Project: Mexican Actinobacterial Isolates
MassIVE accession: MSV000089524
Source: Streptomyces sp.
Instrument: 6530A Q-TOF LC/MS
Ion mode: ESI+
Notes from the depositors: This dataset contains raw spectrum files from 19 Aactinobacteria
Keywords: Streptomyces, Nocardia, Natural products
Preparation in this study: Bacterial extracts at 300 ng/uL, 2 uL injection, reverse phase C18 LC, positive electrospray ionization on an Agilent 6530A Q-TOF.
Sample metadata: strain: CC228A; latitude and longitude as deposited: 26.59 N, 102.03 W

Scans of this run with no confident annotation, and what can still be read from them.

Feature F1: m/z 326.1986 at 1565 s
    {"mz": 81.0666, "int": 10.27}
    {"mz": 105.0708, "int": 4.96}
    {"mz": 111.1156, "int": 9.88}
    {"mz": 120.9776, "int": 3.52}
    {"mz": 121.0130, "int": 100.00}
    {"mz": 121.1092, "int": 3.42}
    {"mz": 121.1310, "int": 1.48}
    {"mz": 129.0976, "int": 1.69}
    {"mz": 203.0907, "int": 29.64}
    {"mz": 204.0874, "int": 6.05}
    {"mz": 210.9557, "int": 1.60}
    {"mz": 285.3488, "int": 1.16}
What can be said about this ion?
Small ions: 111.1156 C8H15+. Tentative formulas, best first: C17H28NO5+ (66% of fragment height). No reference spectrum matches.

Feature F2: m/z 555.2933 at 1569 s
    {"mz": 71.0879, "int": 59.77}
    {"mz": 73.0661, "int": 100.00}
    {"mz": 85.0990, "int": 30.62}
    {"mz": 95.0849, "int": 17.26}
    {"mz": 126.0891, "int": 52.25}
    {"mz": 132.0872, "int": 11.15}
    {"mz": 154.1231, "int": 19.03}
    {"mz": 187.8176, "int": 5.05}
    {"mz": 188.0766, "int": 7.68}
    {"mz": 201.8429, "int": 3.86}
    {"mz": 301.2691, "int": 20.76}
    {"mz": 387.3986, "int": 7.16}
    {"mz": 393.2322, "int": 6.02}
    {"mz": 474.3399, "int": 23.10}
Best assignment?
Composition C25H48O11P+; not identified further. This ion alone may not settle the call. Much of the strong signal is not assigned to this ion.

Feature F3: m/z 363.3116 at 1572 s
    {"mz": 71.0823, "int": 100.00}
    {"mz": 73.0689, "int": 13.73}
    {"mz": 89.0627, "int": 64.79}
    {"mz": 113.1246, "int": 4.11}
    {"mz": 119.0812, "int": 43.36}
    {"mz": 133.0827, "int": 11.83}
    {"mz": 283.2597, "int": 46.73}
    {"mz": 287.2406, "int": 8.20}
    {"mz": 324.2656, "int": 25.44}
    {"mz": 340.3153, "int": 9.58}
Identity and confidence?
Tentative composition C20H43O5+. Much of the strong signal is not assigned to this ion.

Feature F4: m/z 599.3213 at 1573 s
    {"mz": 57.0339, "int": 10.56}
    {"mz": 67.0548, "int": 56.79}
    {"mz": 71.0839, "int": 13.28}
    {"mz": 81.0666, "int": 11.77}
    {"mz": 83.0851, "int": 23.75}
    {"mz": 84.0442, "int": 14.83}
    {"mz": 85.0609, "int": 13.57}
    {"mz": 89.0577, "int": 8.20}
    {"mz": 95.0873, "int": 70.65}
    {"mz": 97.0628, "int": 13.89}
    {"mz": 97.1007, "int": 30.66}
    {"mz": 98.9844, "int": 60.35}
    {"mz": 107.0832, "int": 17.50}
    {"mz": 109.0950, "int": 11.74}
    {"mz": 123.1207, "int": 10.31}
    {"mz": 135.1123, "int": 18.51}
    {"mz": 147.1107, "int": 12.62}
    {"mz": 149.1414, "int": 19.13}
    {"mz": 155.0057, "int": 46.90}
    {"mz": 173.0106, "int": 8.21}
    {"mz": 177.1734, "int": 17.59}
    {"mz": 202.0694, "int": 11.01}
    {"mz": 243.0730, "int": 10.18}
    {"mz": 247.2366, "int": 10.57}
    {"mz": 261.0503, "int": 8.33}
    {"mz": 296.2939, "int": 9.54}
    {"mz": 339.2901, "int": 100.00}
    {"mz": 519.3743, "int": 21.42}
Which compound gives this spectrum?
Likely the lipid LPI 18:1 (C27H51O12P, [M+H]+). Estimated probability 0.75.
Fragment ions: 57.0339 C3H5O+; 67.0548 C5H7+; 71.0839 C5H11+; 83.0851 C6H11+; 95.0873 C7H11+; 97.1007 C7H13+; 98.9844 H4O4P+; 243.0730 C7H15O9+; 261.0503 C10H14O6P+; 339.2901 C21H39O3+

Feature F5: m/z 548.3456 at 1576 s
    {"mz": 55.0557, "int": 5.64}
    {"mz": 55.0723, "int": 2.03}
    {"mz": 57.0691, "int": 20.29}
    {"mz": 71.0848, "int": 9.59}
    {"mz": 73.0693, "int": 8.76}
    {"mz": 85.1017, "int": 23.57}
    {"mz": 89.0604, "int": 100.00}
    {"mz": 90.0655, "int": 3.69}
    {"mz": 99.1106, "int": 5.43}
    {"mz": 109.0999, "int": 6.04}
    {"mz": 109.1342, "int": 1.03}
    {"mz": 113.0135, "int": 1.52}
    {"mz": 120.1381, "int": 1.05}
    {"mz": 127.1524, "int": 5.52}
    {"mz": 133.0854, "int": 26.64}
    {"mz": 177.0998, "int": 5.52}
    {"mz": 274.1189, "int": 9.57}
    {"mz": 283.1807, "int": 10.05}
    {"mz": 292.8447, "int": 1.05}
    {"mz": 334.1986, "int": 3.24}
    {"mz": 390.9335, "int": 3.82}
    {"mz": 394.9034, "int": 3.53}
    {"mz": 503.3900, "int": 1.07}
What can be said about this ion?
Tentatively CCCCCCCCCCCCOCCOCCOCCOCCOCCOCCOS(=O)(=O)O or a related isomer (C24H50O10S, [M+NH4]+). Likely class: Organic sulfuric acids and derivatives. Estimated probability 0.60.
Chance of each structure for C24H50O10S [M+NH4]+: CCCCCCCCCCCCOCCOCCOCCOCCOCCOCCOS(=O)(=O)O (0.60); other (0.40)
Fragment ions: 55.0557 C4H7+; 57.0691 C4H9+; 71.0848 C5H11+; 85.1017 C6H13+; 89.0604 C4H9O2+; 109.0999 C8H13+; 133.0854 C6H13O3+

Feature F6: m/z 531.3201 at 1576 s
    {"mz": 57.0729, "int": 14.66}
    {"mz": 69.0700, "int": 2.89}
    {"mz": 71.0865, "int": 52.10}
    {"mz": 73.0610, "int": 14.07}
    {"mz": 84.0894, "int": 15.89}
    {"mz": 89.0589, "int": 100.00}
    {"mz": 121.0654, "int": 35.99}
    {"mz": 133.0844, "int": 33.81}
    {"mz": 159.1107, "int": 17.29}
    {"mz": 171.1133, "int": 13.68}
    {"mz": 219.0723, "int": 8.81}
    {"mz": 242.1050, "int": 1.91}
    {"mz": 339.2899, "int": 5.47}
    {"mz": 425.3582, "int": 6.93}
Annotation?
Tentatively CCCCCCCCCCCCOCCOCCOCCOCCOCCOCCOS(=O)(=O)O or a related isomer (C24H50O10S, [M+H]+). Estimated probability 0.67.
Chance of each structure for C24H50O10S [M+H]+: CCCCCCCCCCCCOCCOCCOCCOCCOCCOCCOS(=O)(=O)O (0.67); other (0.33)
Fragment ions: 71.0865 C5H11+; 89.0589 C4H9O2+; 121.0654 C8H9O+; 133.0844 C6H13O3+; 339.2899 C21H39O3+

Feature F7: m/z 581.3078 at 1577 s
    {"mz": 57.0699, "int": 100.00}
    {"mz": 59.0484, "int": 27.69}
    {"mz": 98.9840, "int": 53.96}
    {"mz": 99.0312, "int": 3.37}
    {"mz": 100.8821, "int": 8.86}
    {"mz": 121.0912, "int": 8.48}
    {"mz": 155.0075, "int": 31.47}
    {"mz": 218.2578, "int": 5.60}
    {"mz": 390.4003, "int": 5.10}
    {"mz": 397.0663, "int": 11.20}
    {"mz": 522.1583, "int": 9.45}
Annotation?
Tentative composition C27H50O11P+. This ion alone may not settle the call. Estimated probability 0.90.
Fragment ions: 57.0699 C4H9+; 59.0484 C3H7O+; 98.9840 H4O4P+

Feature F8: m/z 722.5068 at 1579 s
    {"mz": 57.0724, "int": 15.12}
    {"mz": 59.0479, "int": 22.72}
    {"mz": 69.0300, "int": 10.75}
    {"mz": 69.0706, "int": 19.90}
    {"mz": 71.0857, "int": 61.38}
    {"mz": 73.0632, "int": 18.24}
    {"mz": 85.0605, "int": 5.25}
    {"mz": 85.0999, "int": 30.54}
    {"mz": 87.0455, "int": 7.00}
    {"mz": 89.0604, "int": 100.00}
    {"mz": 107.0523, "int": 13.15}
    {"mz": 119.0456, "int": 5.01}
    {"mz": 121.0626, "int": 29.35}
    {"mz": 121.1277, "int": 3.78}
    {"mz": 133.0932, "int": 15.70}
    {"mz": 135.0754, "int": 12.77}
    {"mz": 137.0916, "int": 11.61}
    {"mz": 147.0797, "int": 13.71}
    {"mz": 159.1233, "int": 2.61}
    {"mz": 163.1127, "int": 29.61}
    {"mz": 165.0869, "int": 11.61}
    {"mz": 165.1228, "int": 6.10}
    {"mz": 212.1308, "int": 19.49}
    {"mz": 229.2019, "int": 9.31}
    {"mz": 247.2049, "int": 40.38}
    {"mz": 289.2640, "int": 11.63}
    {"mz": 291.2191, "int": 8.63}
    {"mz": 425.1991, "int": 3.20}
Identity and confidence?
Tentatively CCCCCCCCCc1ccc(OCCOCCOCCOCCOCCOCCOCCOCCOCCOCCOCCO)cc1 (C37H68O12, [M+NH4]+). Estimated probability 0.68.
Chance of each structure for C37H68O12 [M+NH4]+: CCCCCCCCCc1ccc(OCCOCCOCCOCCOCCOCCOCCOCCOCCOCCOCCO)cc1 (0.68); CCCCCCC(C)(C)c1ccc(OCCOCCOCCOCCOCCOCCOCCOCCOCCOCCOCCO)cc1 (0.05); CCC(C)CCC(CC)c1ccc(OCCOCCOCCOCCOCCOCCOCCOCCOCCOCCOCCO)cc1 (0.04); CCCCCC(C)(CC)c1ccc(OCCOCCOCCOCCOCCOCCOCCOCCOCCOCCOCCO)cc1 (0.03); other (0.20)
Fragment ions: 59.0479 C3H7O+; 69.0706 C5H9+; 71.0857 C5H11+; 73.0632 C4H9O+; 85.0999 C6H13+; 87.0455 C4H7O2+; 89.0604 C4H9O2+; 147.0797 C10H11O+; 163.1127 C11H15O+; 212.1308 C11H18NO3+; 247.2049 C17H27O+
